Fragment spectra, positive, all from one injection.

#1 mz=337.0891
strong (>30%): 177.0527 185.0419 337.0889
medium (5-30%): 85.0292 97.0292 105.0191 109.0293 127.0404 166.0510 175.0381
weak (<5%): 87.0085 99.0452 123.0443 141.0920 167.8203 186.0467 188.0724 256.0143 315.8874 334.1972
Best ion formula, uncertain: C14H18NaO8+. A better scan would help confirm this. Eluted at 0.8 min.
Fragment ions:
- m/z 85.0292 C4H5O2+
- m/z 87.0085 C3H3O3+
- m/z 97.0292 C5H5O2+
- m/z 105.0191 C3H5O4+
- m/z 109.0293 C6H5O2+
- m/z 123.0443 C7H7O2+
- m/z 141.0920 C8H13O2+
- m/z 175.0381 C10H7O3+
- m/z 177.0527 C8H10NaO3+
- m/z 185.0419 C6H10NaO5+
- m/z 337.0889 C14H18NaO8+ precursor
Chance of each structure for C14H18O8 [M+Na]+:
- 2-Hydroxyphenylacetic acid O-b-glucoside, O=C(O)Cc1ccccc1OC1OC(CO)C(O)C(O)C1O (0.10)
- O=C(O)Cc1ccc(OC2OC(CO)C(O)C(O)C2O)cc1 (0.03)
- O=C1CC2C=C(OC(O)C3(O)C(O)C(O)C3CO)C=CC2O1 (0.03)
- not listed (0.84)

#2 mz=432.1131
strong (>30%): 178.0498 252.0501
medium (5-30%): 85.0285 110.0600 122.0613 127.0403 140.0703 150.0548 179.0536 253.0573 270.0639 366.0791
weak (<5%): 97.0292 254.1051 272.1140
Ion C17H22NO12+, likely [M+H]+ of C17H21NO12; structure open. Eluted at 0.8 min.
Fragment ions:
- m/z 85.0285 C4H5O2+
- m/z 97.0292 C5H5O2+
- m/z 110.0600 C6H8NO+
- m/z 140.0703 C7H10NO2+
- m/z 150.0548 C8H8NO2+
- m/z 178.0498 C9H8NO3+
- m/z 252.0501 C11H10NO6+
- m/z 253.0573 C11H11NO6+•
- m/z 366.0791 C13H18O12+•

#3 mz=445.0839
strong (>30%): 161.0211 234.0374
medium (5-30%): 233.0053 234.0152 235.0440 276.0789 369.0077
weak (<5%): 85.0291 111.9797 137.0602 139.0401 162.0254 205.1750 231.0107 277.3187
Best ion formula, uncertain: C18H18N2NaO10+. Eluted at 0.6 min.
Fragment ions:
- m/z 85.0291 C4H5O2+
- m/z 161.0211 C7H6NaO3+
- m/z 231.0107 C6H8NaO8+
- m/z 233.0053 C9H6NaO6+
- m/z 234.0374 C9H9NNaO5+
- m/z 235.0440 C8H11O8+

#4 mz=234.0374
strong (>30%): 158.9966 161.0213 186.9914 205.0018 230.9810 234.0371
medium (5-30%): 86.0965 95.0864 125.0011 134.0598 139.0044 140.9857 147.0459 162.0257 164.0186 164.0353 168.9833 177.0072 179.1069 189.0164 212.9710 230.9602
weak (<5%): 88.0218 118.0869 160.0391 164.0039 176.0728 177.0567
Ion formula C9H9NNaO5+; adduct and structure open. This ion alone may not settle the call. Some main peaks are unassigned, so the spectrum may be mixed. Eluted at 0.7 min.

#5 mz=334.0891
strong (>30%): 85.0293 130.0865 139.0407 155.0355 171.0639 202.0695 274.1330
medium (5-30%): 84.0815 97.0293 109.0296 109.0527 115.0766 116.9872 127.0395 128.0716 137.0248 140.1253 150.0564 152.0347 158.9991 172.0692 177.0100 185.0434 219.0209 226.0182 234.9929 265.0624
Low-mass fragments fit 130.0865 C6H12NO2+, 127.0395 C6H7O3+. No formula scored well. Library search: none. Eluted at 0.6 min.

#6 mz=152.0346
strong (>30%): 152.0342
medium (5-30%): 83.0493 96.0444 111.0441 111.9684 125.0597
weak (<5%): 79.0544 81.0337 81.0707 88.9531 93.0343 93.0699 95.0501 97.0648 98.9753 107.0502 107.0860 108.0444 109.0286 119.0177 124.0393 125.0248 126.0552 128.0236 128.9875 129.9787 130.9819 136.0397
Best ion formula, uncertain: C7H6NO3+. This spectrum alone may not be enough to confirm it. Eluted at 0.5 min.

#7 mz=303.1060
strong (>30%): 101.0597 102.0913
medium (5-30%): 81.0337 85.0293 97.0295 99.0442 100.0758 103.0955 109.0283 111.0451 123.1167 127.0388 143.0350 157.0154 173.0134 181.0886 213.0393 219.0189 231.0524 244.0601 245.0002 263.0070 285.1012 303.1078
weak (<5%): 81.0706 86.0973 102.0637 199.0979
Best ion formula, uncertain: C13H19O8+. This ion alone may not settle the call. Eluted at 0.7 min.
Fragment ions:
- m/z 81.0337 C5H5O+
- m/z 85.0293 C4H5O2+
- m/z 99.0442 C5H7O2+
- m/z 101.0597 C5H9O2+
- m/z 109.0283 C6H5O2+
- m/z 123.1167 C9H15+
- m/z 127.0388 C6H7O3+
- m/z 213.0393 C9H9O6+ loss of C4H10O2
- m/z 303.1078 C13H19O8+ precursor

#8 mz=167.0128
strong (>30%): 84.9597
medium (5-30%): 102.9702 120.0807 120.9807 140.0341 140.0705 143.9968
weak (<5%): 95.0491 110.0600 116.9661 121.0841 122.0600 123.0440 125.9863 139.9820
Probably not a sample metabolite as such: calcium adduct ion, CaC5H7N2O2+. Eluted at 0.7 min.

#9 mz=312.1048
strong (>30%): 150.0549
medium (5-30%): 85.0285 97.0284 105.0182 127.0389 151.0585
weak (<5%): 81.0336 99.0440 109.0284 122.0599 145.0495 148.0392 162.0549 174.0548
Low-mass fragments fit 127.0389 C6H7O3+, 105.0182 C3H5O4+, 97.0284 C5H5O2+, 85.0285 C4H5O2+. Tentative formulas, best first: C12H19NNaO7+, score 0.10. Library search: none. Eluted at 0.6 min.

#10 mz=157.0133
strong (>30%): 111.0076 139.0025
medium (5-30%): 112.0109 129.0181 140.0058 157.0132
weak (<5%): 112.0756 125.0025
Tentatively Aconitic acid, O=C(O)C=C(CC(=O)O)C(=O)O or a related isomer (C6H6O6, [M+H-H2O]+). Eluted at 0.7 min.
Fragment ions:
- m/z 111.0076 C5H3O3+ loss of CH2O2
- m/z 129.0181 C5H5O4+ loss of CO
- m/z 157.0132 C6H5O5+ precursor
Chance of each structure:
- Citric acid, O=C(O)CC(O)(CC(=O)O)C(=O)O as [M+H-2H2O]+ (0.30)
- Aconitic acid, O=C(O)C=C(CC(=O)O)C(=O)O as [M+H-H2O]+ (0.19)
- 3,4-dihydroxyhexa-2,4-dienedioic acid, O=C(O)C=C(O)C(O)=CC(=O)O as [M+H-H2O]+ (0.03)
- not listed (0.48)

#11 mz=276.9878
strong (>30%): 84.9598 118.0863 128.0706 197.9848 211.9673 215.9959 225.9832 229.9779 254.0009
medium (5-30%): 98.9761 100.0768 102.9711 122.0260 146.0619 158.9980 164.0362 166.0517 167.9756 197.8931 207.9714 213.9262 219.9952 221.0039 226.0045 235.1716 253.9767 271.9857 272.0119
No formula scored well. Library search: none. Eluted at 0.8 min.

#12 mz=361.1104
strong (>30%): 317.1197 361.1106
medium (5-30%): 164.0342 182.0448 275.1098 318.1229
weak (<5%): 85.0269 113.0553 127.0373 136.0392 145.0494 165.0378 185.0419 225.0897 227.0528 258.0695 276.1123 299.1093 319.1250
Ion C13H22NaO10+, likely [M+Na]+ of C13H22O10; structure open. Eluted at 0.7 min.
Fragment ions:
- m/z 85.0269 C2H6NaO2+
- m/z 227.0528 C8H12NaO6+
- m/z 275.1098 C10H20NaO7+ loss of C3H2O3
- m/z 317.1197 C12H22NaO8+ loss of CO2
- m/z 361.1106 C13H22NaO10+ precursor
Chance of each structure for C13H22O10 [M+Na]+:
- CC(O)C(C)OC1OC(COC(=O)CC(=O)O)C(O)C(O)C1O (in silico) (0.14)
- not listed (0.86)

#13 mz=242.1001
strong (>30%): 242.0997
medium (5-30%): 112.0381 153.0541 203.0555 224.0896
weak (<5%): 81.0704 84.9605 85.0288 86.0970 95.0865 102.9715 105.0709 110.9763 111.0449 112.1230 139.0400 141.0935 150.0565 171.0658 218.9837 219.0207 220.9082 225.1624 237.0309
Likely pantothenic acid, CC(C)(CO)C(O)C(=O)NCCC(=O)O or a close isomer (C9H17NO5, [M+Na]+). Eluted at 0.6 min.

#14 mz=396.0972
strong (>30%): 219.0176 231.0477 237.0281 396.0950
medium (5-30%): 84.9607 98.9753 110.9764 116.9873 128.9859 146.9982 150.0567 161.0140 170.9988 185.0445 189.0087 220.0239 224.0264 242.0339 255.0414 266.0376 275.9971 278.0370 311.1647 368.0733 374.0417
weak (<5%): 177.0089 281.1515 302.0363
No formula scored well. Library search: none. Eluted at 0.6 min.

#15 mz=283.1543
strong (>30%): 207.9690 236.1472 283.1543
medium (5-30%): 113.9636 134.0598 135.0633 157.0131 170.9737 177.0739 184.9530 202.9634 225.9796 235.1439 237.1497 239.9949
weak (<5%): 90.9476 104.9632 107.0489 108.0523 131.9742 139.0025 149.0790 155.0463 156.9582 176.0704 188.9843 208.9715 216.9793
Best ion formula, uncertain: C15H23O5+. A better scan would help confirm this. Eluted at 0.7 min.

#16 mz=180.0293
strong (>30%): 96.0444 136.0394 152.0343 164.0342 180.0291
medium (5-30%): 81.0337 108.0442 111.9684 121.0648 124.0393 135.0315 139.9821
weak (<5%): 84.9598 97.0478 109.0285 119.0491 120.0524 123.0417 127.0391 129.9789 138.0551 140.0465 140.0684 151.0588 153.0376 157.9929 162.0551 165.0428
Ion formula C8H6NO4+; adduct and structure open. Eluted at 0.9 min.
Fragment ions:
- m/z 81.0337 C5H5O+ loss of C3HNO3
- m/z 96.0444 C5H6NO+ loss of C3O3
- m/z 108.0442 C6H6NO+ loss of C2O3
- m/z 109.0285 C6H5O2+ loss of C2HNO2
- m/z 124.0393 C6H6NO2+ loss of C2O2
- m/z 135.0315 C7H5NO2+•
- m/z 136.0394 C7H6NO2+ loss of CO2
- m/z 152.0343 C7H6NO3+ loss of CO
- m/z 180.0291 C8H6NO4+ precursor
Chance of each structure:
- 7-hydroxy-4H-1,4-benzoxazine-2,3-dione, O=c1[nH]c2ccc(O)cc2oc1=O as [M+H]+ (0.09)
- TRIBOA, O=C1C(O)Oc2cc(O)ccc2N1O as [M+H-H2O]+ (0.06)
- not listed (0.85)

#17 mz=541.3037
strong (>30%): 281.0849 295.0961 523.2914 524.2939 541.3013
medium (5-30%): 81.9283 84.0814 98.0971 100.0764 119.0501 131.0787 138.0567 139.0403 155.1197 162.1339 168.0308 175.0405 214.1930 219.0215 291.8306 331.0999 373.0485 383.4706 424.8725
Low-mass fragments fit 98.0971 C6H12N+, 84.0814 C5H10N+. No formula scored well. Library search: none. Eluted at 0.6 min.

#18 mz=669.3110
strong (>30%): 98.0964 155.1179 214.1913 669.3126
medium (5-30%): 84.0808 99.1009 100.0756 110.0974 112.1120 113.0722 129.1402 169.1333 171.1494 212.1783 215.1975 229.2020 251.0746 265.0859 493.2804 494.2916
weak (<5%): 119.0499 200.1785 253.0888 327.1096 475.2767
Ion C34H45N4O10+, likely [M+H]+ of C34H44N4O10; structure open. Eluted at 0.7 min.
Fragment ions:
- m/z 84.0808 C5H10N+
- m/z 98.0964 C6H12N+
- m/z 100.0756 C5H10NO+
- m/z 110.0974 C7H12N+
- m/z 112.1120 C7H14N+
- m/z 155.1179 C8H15N2O+
- m/z 169.1333 C9H17N2O+
- m/z 171.1494 C9H19N2O+
- m/z 214.1913 C11H24N3O+
- m/z 229.2020 C11H25N4O+
- m/z 265.0859 C17H13O3+
- m/z 493.2804 C28H37N4O4+
- m/z 494.2916 C30H40NO5+
- m/z 669.3126 C34H45N4O10+ precursor

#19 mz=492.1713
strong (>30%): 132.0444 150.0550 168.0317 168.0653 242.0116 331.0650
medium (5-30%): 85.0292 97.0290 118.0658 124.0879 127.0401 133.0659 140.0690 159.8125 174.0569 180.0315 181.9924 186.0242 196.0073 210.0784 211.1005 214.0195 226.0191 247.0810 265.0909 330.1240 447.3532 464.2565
Ion C20H30NO13+, likely [M+H]+ of C20H29NO13; structure open. Eluted at 0.8 min.
Fragment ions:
- m/z 85.0292 C4H5O2+
- m/z 97.0290 C5H5O2+
- m/z 118.0658 C8H8N+
- m/z 132.0444 C8H6NO+
- m/z 150.0550 C8H8NO2+
- m/z 168.0653 C8H10NO3+
- m/z 181.9924 C3H4NO8+
- m/z 186.0242 C3H8NO8+
- m/z 214.0195 C4H8NO9+
- m/z 226.0191 C5H8NO9+
- m/z 247.0810 C10H15O7+
- m/z 265.0909 C10H17O8+
- m/z 331.0650 C13H15O10+

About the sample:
Organism: Zea mays with Bacillus subtilis
Acquired on: Q-Exactive
Preparation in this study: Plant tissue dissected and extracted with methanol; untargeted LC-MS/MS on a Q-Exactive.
Material: corn plant tissue
Treatment: Bacillus subtilis inoculation
Extract: methanol
Project: Corn-Bacillus Interaction V
